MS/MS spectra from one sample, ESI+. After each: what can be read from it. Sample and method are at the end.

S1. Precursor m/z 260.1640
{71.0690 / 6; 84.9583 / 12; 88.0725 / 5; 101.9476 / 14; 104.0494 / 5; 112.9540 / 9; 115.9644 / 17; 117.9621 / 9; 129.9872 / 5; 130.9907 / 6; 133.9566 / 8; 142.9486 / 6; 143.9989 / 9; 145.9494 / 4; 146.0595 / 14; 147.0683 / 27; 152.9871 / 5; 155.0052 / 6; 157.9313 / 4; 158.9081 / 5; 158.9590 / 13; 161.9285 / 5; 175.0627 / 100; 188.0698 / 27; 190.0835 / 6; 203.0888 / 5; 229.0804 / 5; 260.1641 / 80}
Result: Likely 2-heptyl-3-hydroxy-4(1H)-Quinolone, CCCCCCCc1nc2ccccc2c(O)c1O or a close isomer (C16H21NO2, [M+H]+). (p = 0.74). It comes off at 13.2 min.
Annotated peaks: 260.1641 C16H22NO2+ (precursor); 188.0698 C11H10NO2+ loss of C5H12; 175.0627 C10H9NO2+•; 147.0683 C9H9NO+•; 146.0595 C9H8NO+; 104.0494 C7H6N+
Structure candidates for C16H21NO2 [M+H]+, most likely first: 2-heptyl-3-hydroxy-4(1H)-Quinolone, CCCCCCCc1nc2ccccc2c(O)c1O, p=0.45; something else, p=0.55

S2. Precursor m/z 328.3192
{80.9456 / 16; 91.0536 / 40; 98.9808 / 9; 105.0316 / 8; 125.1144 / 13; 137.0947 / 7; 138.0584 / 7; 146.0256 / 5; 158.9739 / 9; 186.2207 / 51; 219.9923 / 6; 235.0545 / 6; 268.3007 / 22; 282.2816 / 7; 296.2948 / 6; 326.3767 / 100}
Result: Best ion formula, uncertain: C20H42NO2+. Some main peaks are unassigned, so the spectrum may be mixed. It comes off at 11.9 min.

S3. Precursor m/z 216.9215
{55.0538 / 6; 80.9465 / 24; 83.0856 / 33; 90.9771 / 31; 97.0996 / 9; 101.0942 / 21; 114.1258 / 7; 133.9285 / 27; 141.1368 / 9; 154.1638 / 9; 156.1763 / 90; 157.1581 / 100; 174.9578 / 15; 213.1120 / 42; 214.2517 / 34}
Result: No formula scored well. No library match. It comes off at 12.5 min.

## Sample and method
MS platform: impact
Study design: Pseudomonas aeruginosa PAO1 was grown statically for 72 h in synthetic cystic fibrosis sputum medium (SCFM1) with or without 0.5% porcine gastric mucin. The study asks how mucin changes secondary metabolite production, including siderophores. Uninoculated medium controls and standard mixes were also run.
Run type: standard
Project: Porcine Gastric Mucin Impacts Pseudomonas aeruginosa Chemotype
